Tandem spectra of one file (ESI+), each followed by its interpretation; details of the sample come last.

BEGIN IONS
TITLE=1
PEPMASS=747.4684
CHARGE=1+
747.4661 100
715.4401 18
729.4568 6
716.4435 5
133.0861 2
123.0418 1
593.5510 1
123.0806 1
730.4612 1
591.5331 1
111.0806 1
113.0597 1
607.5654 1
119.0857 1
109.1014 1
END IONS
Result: Tentatively Nigericin, COC1CC(CC2CCC(C)C(C(C)C(=O)O)O2)OC2(OC(C)(C3CCC(C)(C4OC(C5OC(O)(CO)C(C)CC5C)CC4C)O3)CC2C)C1C or a related isomer (C40H68O11, [M+Na]+). Confidence 0.63. RT = 8.0 min.
Chance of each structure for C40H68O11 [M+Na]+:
42% Nigericin, COC1CC(CC2CCC(C)C(C(C)C(=O)O)O2)OC2(OC(C)(C3CCC(C)(C4OC(C5OC(O)(CO)C(C)CC5C)CC4C)O3)CC2C)C1C
8% Abierixin, COC1CC(CC(O)CCC(C)C=C(C)C(=O)O)OC2(OC(C)(C3CCC(C)(C4OC(C5OC(O)(CO)C(C)CC5C)CC4C)O3)CC2C)C1C
50% not listed
Peak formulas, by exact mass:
109.1014 = C8H13+
111.0806 = C7H11O+
113.0597 = C6H9O2+
119.0857 = C9H11+
123.0418 = C5H8NaO2+
123.0806 = C8H11O+
715.4401 = C39H64NaO10+ (loss of CH4O)
729.4568 = C40H66NaO10+ (loss of H2O)
747.4661 = precursor

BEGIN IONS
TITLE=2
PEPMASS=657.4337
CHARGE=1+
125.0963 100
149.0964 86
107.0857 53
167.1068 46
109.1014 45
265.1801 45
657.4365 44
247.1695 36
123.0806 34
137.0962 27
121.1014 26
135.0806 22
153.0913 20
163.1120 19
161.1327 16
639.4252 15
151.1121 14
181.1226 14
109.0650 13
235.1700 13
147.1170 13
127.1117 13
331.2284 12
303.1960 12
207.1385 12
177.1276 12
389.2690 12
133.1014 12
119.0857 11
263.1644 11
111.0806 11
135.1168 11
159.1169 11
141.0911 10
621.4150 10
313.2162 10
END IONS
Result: Tentatively C=CC=CCCC1CC(C)(O)CC2OC3CC4OC5CC(C)C(CCC=C(C)C(C)=CC=O)OC5(C)CC(O)C4OC3(C)CCC2O1 or a related isomer (C39H60O8, [M+H]+). Confidence 0.51. RT = 8.1 min.
Chance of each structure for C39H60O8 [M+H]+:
23% C=CC=CCCC1OC2CCC3(C)OC4C(O)CC5(C)OC(CCC=C(C)C(C)=CC=O)C(C)CC5OC4CC3OC2CCC1(C)O
7% C=CC=CCCC1CC(C)(O)CC2OC3CC4OC5CC(C)C(CCC=C(C)C(C)=CC=O)OC5(C)CC(O)C4OC3(C)CCC2O1
70% not listed
Peak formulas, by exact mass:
107.0857 = C8H11+
109.0650 = C7H9O+
109.1014 = C8H13+
111.0806 = C7H11O+
119.0857 = C9H11+
121.1014 = C9H13+
123.0806 = C8H11O+
125.0963 = C8H13O+
127.1117 = C8H15O+
133.1014 = C10H13+
135.0806 = C9H11O+
135.1168 = C10H15+
137.0962 = C9H13O+
141.0911 = C8H13O2+
147.1170 = C11H15+
149.0964 = C10H13O+
151.1121 = C10H15O+
153.0913 = C9H13O2+
159.1169 = C12H15+
161.1327 = C12H17+
163.1120 = C11H15O+
167.1068 = C10H15O2+
177.1276 = C12H17O+
181.1226 = C11H17O2+
207.1385 = C13H19O2+
235.1700 = C15H23O2+
247.1695 = C16H23O2+
263.1644 = C16H23O3+
265.1801 = C16H25O3+
303.1960 = C19H27O3+
313.2162 = C21H29O2+
331.2284 = C21H31O3+
389.2690 = C24H37O4+
621.4150 = C39H57O6+ (loss of 2 H2O)
639.4252 = C39H59O7+ (loss of H2O)
657.4365 = precursor

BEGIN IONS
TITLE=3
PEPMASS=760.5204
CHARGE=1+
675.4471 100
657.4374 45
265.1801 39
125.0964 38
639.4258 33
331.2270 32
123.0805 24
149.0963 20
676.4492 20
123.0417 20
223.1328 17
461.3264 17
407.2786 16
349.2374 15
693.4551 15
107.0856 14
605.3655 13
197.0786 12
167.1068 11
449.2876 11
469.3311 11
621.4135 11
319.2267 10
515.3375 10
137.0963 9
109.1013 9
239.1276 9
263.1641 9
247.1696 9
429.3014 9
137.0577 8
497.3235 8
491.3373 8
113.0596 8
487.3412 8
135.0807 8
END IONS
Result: Best ion formula, uncertain: C40H74NO12+. This ion alone may not settle the call. Confidence 0.67. RT = 7.8 min.
Peak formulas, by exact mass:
107.0856 = C8H11+
109.1013 = C8H13+
113.0596 = C6H9O2+
123.0805 = C8H11O+
125.0964 = C8H13O+
135.0807 = C9H11O+
137.0963 = C9H13O+
149.0963 = C10H13O+
167.1068 = C10H15O2+
223.1328 = C13H19O3+
239.1276 = C13H19O4+
247.1696 = C16H23O2+
263.1641 = C16H23O3+
265.1801 = C16H25O3+
319.2267 = C20H31O3+
331.2270 = C21H31O3+
349.2374 = C21H33O4+
407.2786 = C24H39O5+
657.4374 = C39H61O8+ (loss of CH13NO4)
675.4471 = C39H63O9+ (loss of CH11NO3)
693.4551 = C39H65O10+ (loss of CH9NO2)

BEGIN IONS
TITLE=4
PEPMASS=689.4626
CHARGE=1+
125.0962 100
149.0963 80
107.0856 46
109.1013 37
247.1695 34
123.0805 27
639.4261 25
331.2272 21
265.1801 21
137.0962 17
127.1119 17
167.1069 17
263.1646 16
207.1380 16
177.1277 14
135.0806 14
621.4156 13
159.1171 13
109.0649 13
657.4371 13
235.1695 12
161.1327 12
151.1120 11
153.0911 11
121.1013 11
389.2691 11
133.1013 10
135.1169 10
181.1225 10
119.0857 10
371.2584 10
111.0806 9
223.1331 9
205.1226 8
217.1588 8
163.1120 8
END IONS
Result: Best ion formula, uncertain: C40H65O9+. Confidence 0.88. RT = 8.1 min.
Chance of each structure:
20% Nigericin, COC1CC(CC2CCC(C)C(C(C)C(=O)O)O2)OC2(OC(C)(C3CCC(C)(C4OC(C5OC(O)(CO)C(C)CC5C)CC4C)O3)CC2C)C1C as [M+H-2H2O]+
7% COC1CC(CC2CCC(C)C(C(C)C(=O)O)O2)OC2(OC(C)(C3CCC(C)(C4OC(C5OC(C=O)C(C)CC5C)CC4C)O3)CC2C)C1C as [M+H-H2O]+
6% Abierixin, COC1CC(CC(O)CCC(C)C=C(C)C(=O)O)OC2(OC(C)(C3CCC(C)(C4OC(C5OC(O)(CO)C(C)CC5C)CC4C)O3)CC2C)C1C as [M+H-2H2O]+
67% not listed
Peak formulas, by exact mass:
107.0856 = C8H11+
109.0649 = C7H9O+
109.1013 = C8H13+
111.0806 = C7H11O+
119.0857 = C9H11+
121.1013 = C9H13+
123.0805 = C8H11O+
125.0962 = C8H13O+
127.1119 = C8H15O+
133.1013 = C10H13+
135.0806 = C9H11O+
135.1169 = C10H15+
137.0962 = C9H13O+
149.0963 = C10H13O+
151.1120 = C10H15O+
153.0911 = C9H13O2+
159.1171 = C12H15+
161.1327 = C12H17+
163.1120 = C11H15O+
167.1069 = C10H15O2+
177.1277 = C12H17O+
181.1225 = C11H17O2+
205.1226 = C13H17O2+
207.1380 = C13H19O2+
217.1588 = C15H21O+
223.1331 = C13H19O3+
235.1695 = C15H23O2+
247.1695 = C16H23O2+
263.1646 = C16H23O3+
265.1801 = C16H25O3+
331.2272 = C21H31O3+
371.2584 = C24H35O3+
389.2691 = C24H37O4+
621.4156 = C39H57O6+ (loss of CH8O3)
639.4261 = C39H59O7+ (loss of CH6O2)
657.4371 = C39H61O8+ (loss of CH4O)

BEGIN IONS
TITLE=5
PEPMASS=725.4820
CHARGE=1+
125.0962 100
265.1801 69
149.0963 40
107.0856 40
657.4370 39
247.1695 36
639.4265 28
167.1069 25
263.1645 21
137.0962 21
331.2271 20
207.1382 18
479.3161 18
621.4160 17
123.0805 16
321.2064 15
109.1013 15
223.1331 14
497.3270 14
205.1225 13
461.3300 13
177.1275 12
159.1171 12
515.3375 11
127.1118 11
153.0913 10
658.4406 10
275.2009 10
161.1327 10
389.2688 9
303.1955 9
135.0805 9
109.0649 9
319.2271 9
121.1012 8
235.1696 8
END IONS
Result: Tentatively Nigericin, COC1CC(CC2CCC(C)C(C(C)C(=O)O)O2)OC2(OC(C)(C3CCC(C)(C4OC(C5OC(O)(CO)C(C)CC5C)CC4C)O3)CC2C)C1C or a related isomer (C40H68O11, [M+H]+). Confidence 0.69. RT = 8.1 min.
Chance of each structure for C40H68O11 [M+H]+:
19% Nigericin, COC1CC(CC2CCC(C)C(C(C)C(=O)O)O2)OC2(OC(C)(C3CCC(C)(C4OC(C5OC(O)(CO)C(C)CC5C)CC4C)O3)CC2C)C1C
13% Abierixin, COC1CC(CC(O)CCC(C)C=C(C)C(=O)O)OC2(OC(C)(C3CCC(C)(C4OC(C5OC(O)(CO)C(C)CC5C)CC4C)O3)CC2C)C1C
4% CC1CC(C)C(O)(CO)OC1C1CC(C)C(C2(C)CCC(C3(C)CC(C)C4(OC(CC5CCC(C)C(C(C)C(=O)O)O5)CC(CO)C4C)O3)O2)O1
64% not listed
Peak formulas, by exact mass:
107.0856 = C8H11+
109.0649 = C7H9O+
109.1013 = C8H13+
121.1012 = C9H13+
123.0805 = C8H11O+
125.0962 = C8H13O+
127.1118 = C8H15O+
135.0805 = C9H11O+
137.0962 = C9H13O+
149.0963 = C10H13O+
153.0913 = C9H13O2+
159.1171 = C12H15+
161.1327 = C12H17+
167.1069 = C10H15O2+
177.1275 = C12H17O+
205.1225 = C13H17O2+
207.1382 = C13H19O2+
223.1331 = C13H19O3+
235.1696 = C15H23O2+
247.1695 = C16H23O2+
263.1645 = C16H23O3+
265.1801 = C16H25O3+
275.2009 = C18H27O2+
303.1955 = C19H27O3+
319.2271 = C20H31O3+
321.2064 = C19H29O4+
331.2271 = C21H31O3+
389.2688 = C24H37O4+
621.4160 = C39H57O6+ (loss of CH12O5)
639.4265 = C39H59O7+ (loss of CH10O4)
657.4370 = C39H61O8+ (loss of CH8O3)

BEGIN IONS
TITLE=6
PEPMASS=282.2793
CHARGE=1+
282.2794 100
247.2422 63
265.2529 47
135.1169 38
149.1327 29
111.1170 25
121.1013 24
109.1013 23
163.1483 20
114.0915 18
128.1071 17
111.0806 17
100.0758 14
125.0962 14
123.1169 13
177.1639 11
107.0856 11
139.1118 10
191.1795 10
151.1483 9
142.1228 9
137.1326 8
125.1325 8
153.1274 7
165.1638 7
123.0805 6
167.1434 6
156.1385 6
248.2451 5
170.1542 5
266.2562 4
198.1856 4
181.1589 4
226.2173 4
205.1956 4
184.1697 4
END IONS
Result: A weak lead: FA 18:1 amide, C18H35NO, [M+H]+. Confidence 0.52. RT = 8.2 min.
Peak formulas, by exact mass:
100.0758 = C5H10NO+ (loss of C13H26)
107.0856 = C8H11+ (loss of C10H25NO)
109.1013 = C8H13+ (loss of C10H23NO)
111.0806 = C7H11O+ (loss of C11H25N)
111.1170 = C8H15+ (loss of C10H21NO)
114.0915 = C6H12NO+ (loss of C12H24)
121.1013 = C9H13+ (loss of C9H23NO)
123.0805 = C8H11O+ (loss of C10H25N)
123.1169 = C9H15+ (loss of C9H21NO)
125.0962 = C8H13O+ (loss of C10H23N)
125.1325 = C9H17+ (loss of C9H19NO)
128.1071 = C7H14NO+ (loss of C11H22)
135.1169 = C10H15+ (loss of C8H21NO)
137.1326 = C10H17+ (loss of C8H19NO)
139.1118 = C9H15O+ (loss of C9H21N)
142.1228 = C8H16NO+ (loss of C10H20)
149.1327 = C11H17+ (loss of C7H19NO)
151.1483 = C11H19+ (loss of C7H17NO)
153.1274 = C10H17O+ (loss of C8H19N)
156.1385 = C9H18NO+ (loss of C9H18)
165.1638 = C12H21+ (loss of C6H15NO)
167.1434 = C11H19O+ (loss of C7H17N)
170.1542 = C10H20NO+ (loss of C8H16)
181.1589 = C12H21O+ (loss of C6H15N)
184.1697 = C11H22NO+ (loss of C7H14)
198.1856 = C12H24NO+ (loss of C6H12)
205.1956 = C15H25+ (loss of C3H11NO)
226.2173 = C14H28NO+ (loss of C4H8)
247.2422 = C18H31+ (loss of H2O + NH3)
265.2529 = C18H33O+ (loss of NH3)
282.2794 = precursor

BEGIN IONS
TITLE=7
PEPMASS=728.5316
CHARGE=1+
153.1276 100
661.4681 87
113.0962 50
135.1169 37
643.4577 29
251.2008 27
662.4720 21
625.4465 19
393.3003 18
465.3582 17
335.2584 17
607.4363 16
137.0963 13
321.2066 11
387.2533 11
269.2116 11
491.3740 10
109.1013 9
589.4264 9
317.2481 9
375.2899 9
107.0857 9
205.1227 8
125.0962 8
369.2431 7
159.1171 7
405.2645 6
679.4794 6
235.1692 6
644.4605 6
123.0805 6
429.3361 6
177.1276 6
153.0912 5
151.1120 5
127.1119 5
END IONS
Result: Fragments with one fitting formula: 159.1171 C12H15+, 153.1276 C10H17O+, 151.1120 C10H15O+, 137.0963 C9H13O+, 135.1169 C10H15+, 109.1013 C8H13+, 107.0857 C8H11+. RT = 8.1 min

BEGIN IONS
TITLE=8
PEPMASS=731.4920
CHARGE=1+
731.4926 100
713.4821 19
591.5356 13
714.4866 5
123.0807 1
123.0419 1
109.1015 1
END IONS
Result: Precursor loses H2O to 713.4821. Fragments with one fitting formula: 123.0807 C8H11O+. Ranked ion formulas (unconfirmed): C37H72NaO12+ (score 0.26, explains 96%). RT = 8.2 min

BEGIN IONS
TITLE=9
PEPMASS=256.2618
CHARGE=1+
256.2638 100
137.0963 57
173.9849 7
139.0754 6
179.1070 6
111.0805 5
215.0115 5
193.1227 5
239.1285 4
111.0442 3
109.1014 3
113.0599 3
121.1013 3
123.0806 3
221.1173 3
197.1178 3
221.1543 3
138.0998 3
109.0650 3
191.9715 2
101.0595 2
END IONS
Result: Not annotated. RT = 8.2 min

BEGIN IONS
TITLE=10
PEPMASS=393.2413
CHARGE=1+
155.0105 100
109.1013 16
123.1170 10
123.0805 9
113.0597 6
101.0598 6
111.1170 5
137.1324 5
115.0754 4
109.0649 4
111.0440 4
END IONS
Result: Best ion formula, uncertain: C19H38O6P+. Confidence 0.58. RT = 7.8 min.
Chance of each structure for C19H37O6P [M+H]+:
38% CPA(16:0/0:0), CCCCCCCCCCCCCCCC(=O)OCC1COP(=O)(O)O1
62% not listed
Peak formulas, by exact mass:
101.0598 = C5H9O2+
109.0649 = C7H9O+
109.1013 = C8H13+
111.0440 = C6H7O2+
111.1170 = C8H15+
113.0597 = C6H9O2+
115.0754 = C6H11O2+
123.0805 = C8H11O+
123.1170 = C9H15+
137.1324 = C10H17+
155.0105 = C3H8O5P+

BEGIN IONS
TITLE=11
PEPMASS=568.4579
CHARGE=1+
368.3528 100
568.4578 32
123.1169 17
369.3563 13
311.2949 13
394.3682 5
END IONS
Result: Ion C33H62NO6+, likely [M+H]+ of C33H61NO6; structure open. Confidence 0.82. RT = 7.9 min.
Chance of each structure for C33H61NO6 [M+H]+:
21% CCCCCCCCCCCCCCCCCC(=O)OCCN1C(C)(C)CC(OC(=O)CCC(=O)O)CC1(C)C (in silico)
79% not listed
Peak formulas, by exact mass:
123.1169 = C9H15+
311.2949 = C20H39O2+
368.3528 = C23H46NO2+
394.3682 = C25H48NO2+ (loss of C8H14O4)
568.4578 = precursor

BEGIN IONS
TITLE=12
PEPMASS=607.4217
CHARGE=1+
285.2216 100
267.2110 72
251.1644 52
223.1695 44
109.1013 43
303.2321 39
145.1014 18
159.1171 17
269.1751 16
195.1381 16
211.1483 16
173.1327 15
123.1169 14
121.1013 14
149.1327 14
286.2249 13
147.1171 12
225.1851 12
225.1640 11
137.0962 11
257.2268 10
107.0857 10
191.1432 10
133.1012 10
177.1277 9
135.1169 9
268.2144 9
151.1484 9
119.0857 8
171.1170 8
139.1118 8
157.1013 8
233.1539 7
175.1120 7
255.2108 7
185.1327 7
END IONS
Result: Best ion formula, uncertain: C35H59O8+. Confidence 0.60. RT = 7.8 min.
Chance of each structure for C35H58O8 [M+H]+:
30% Isofusicomycin A, CCC(=O)C(C)C1OC(O)(C(C)C(=O)OCC(C)C2CCC3(C)CC4C(CO)CC(O)C4C(C)(O)CC=C23)C(C)CC1C
70% not listed
Peak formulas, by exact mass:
107.0857 = C8H11+
109.1013 = C8H13+
119.0857 = C9H11+
121.1013 = C9H13+
123.1169 = C9H15+
133.1012 = C10H13+
135.1169 = C10H15+
137.0962 = C9H13O+
139.1118 = C9H15O+
145.1014 = C11H13+
147.1171 = C11H15+
149.1327 = C11H17+
151.1484 = C11H19+
157.1013 = C12H13+
159.1171 = C12H15+
171.1170 = C13H15+
173.1327 = C13H17+
175.1120 = C12H15O+
177.1277 = C12H17O+
185.1327 = C14H17+
191.1432 = C13H19O+
195.1381 = C12H19O2+
211.1483 = C16H19+
223.1695 = C14H23O2+
225.1640 = C17H21+
225.1851 = C14H25O2+
233.1539 = C15H21O2+
251.1644 = C15H23O3+
255.2108 = C19H27+
257.2268 = C19H29+
267.2110 = C20H27+
269.1751 = C15H25O4+
285.2216 = C20H29O+
303.2321 = C20H31O2+

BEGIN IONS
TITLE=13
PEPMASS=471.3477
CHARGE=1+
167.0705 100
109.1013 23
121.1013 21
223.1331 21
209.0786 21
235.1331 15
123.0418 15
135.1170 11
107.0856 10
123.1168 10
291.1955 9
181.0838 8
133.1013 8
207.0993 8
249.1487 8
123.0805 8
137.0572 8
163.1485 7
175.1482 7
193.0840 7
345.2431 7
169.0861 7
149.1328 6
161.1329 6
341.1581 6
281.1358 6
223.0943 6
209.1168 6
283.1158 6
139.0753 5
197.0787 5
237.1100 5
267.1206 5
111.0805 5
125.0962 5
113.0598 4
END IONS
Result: Ion C30H47O4+, likely [M+H]+ of C30H46O4; structure open. Class: Prenol lipids. Confidence 0.85. RT = 8.2 min.
Peak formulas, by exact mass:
107.0856 = C8H11+
109.1013 = C8H13+
111.0805 = C7H11O+
113.0598 = C6H9O2+
121.1013 = C9H13+
123.0805 = C8H11O+
123.1168 = C9H15+
125.0962 = C8H13O+
133.1013 = C10H13+
135.1170 = C10H15+
139.0753 = C8H11O2+
149.1328 = C11H17+
161.1329 = C12H17+
163.1485 = C12H19+
167.0705 = C9H11O3+
169.0861 = C9H13O3+
175.1482 = C13H19+
209.1168 = C12H17O3+
223.1331 = C13H19O3+
235.1331 = C14H19O3+
249.1487 = C15H21O3+
291.1955 = C18H27O3+ (loss of C12H20O)
345.2431 = C22H33O3+ (loss of C8H14O)

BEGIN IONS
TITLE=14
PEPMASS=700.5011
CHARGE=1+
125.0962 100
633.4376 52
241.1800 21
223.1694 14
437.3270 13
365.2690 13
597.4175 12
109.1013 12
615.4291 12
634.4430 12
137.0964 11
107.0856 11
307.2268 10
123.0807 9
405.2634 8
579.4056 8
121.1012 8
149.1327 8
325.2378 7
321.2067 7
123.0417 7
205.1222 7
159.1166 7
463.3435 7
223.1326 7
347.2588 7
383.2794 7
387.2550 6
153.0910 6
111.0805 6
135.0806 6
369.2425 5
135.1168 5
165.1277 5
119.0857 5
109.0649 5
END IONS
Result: Ranked ion formulas (unconfirmed): C38H70NO10+ (score 0.53, explains 92%). Assuming C38H70NO10+: main product ions: 633.4376 C37H61O8+, 615.4291 C37H59O7+, 597.4175 C37H57O6+, 463.3435 C28H47O5+, 437.3270 C26H45O5+, 383.2794 C22H39O5+, 369.2425 C24H33O3+, 365.2690 C22H37O4+, 347.2588 C22H35O3+, 325.2378 C19H33O4+, 321.2067 C19H29O4+, 307.2268 C19H31O3+, 241.1800 C14H25O3+, 223.1694 C14H23O2+, 223.1326 C13H19O3+, 205.1222 C13H17O2+, 165.1277 C11H17O+, 159.1166 C12H15+, 153.0910 C9H13O2+, 149.1327 C11H17+, 137.0964 C9H13O+, 135.1168 C10H15+, 135.0806 C9H11O+, 125.0962 C8H13O+, 123.0807 C8H11O+, 121.1012 C9H13+, 119.0857 C9H11+, 111.0805 C7H11O+, 109.1013 C8H13+, 109.0649 C7H9O+, 107.0856 C8H11+. RT = 7.8 min

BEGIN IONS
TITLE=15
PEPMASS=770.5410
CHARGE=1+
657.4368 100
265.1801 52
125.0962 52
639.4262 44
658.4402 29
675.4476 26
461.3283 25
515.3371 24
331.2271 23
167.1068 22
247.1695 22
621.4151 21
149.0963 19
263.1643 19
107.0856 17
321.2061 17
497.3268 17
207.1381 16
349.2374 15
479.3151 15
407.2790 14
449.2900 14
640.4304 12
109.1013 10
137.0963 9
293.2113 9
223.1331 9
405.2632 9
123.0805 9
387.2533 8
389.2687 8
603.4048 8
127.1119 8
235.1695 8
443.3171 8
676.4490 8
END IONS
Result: Ion C42H76NO11+, likely [M+NH4]+ of C42H72O11; structure open. Confidence 0.77. RT = 8.1 min.
Peak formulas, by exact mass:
107.0856 = C8H11+
109.1013 = C8H13+
123.0805 = C8H11O+
125.0962 = C8H13O+
127.1119 = C8H15O+
137.0963 = C9H13O+
149.0963 = C10H13O+
167.1068 = C10H15O2+
207.1381 = C13H19O2+
223.1331 = C13H19O3+
235.1695 = C15H23O2+
247.1695 = C16H23O2+
263.1643 = C16H23O3+
265.1801 = C16H25O3+
293.2113 = C18H29O3+
321.2061 = C19H29O4+
331.2271 = C21H31O3+
349.2374 = C21H33O4+
387.2533 = C24H35O4+
389.2687 = C24H37O4+
405.2632 = C24H37O5+
407.2790 = C24H39O5+
449.2900 = C26H41O6+
461.3283 = C28H45O5+
639.4262 = C39H59O7+ (loss of C3H17NO4)
657.4368 = C39H61O8+ (loss of C3H15NO3)
675.4476 = C39H63O9+ (loss of C3H13NO2)

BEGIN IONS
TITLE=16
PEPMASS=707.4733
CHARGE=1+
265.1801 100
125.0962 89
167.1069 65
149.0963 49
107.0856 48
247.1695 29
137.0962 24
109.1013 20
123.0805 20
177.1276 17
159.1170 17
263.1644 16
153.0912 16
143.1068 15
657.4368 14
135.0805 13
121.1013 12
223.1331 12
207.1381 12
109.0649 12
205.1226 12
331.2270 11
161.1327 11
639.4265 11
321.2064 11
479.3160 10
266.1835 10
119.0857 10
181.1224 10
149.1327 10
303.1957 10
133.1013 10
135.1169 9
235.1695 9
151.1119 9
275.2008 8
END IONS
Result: Ion formula C40H67O10+; adduct and structure open. Confidence 1.00. RT = 8.1 min.
Chance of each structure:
20% Nigericin, COC1CC(CC2CCC(C)C(C(C)C(=O)O)O2)OC2(OC(C)(C3CCC(C)(C4OC(C5OC(O)(CO)C(C)CC5C)CC4C)O3)CC2C)C1C as [M+H-H2O]+
8% COC1CC(CC2CCC(C)C(C(C)C(=O)O)O2)OC2(OC(C)(C3CCC(C)(C4OC(C5OC(C=O)C(C)CC5C)CC4C)O3)CC2C)C1C as [M+H]+
6% Abierixin, COC1CC(CC(O)CCC(C)C=C(C)C(=O)O)OC2(OC(C)(C3CCC(C)(C4OC(C5OC(O)(CO)C(C)CC5C)CC4C)O3)CC2C)C1C as [M+H-H2O]+
66% not listed
Peak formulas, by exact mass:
107.0856 = C8H11+
109.0649 = C7H9O+
109.1013 = C8H13+
119.0857 = C9H11+
121.1013 = C9H13+
123.0805 = C8H11O+
125.0962 = C8H13O+
133.1013 = C10H13+
135.0805 = C9H11O+
135.1169 = C10H15+
137.0962 = C9H13O+
143.1068 = C8H15O2+
149.0963 = C10H13O+
149.1327 = C11H17+
151.1119 = C10H15O+
153.0912 = C9H13O2+
159.1170 = C12H15+
161.1327 = C12H17+
167.1069 = C10H15O2+
177.1276 = C12H17O+
181.1224 = C11H17O2+
205.1226 = C13H17O2+
207.1381 = C13H19O2+
223.1331 = C13H19O3+
235.1695 = C15H23O2+
247.1695 = C16H23O2+
263.1644 = C16H23O3+
265.1801 = C16H25O3+
275.2008 = C18H27O2+
303.1957 = C19H27O3+
321.2064 = C19H29O4+
331.2270 = C21H31O3+
639.4265 = C39H59O7+ (loss of CH8O3)
657.4368 = C39H61O8+ (loss of CH6O2)

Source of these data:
Sample origin: Streptomyces sp.
Instrument: Q Exactive
Preparation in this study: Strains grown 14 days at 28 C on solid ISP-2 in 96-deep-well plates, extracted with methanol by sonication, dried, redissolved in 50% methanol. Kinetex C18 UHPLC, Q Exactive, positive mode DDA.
Extract: methanol
Material: culture extract
Time: 14 days
Medium: ISP-2 agar
Method: C18 reversed phase, positive mode DDA, Q Exactive
Data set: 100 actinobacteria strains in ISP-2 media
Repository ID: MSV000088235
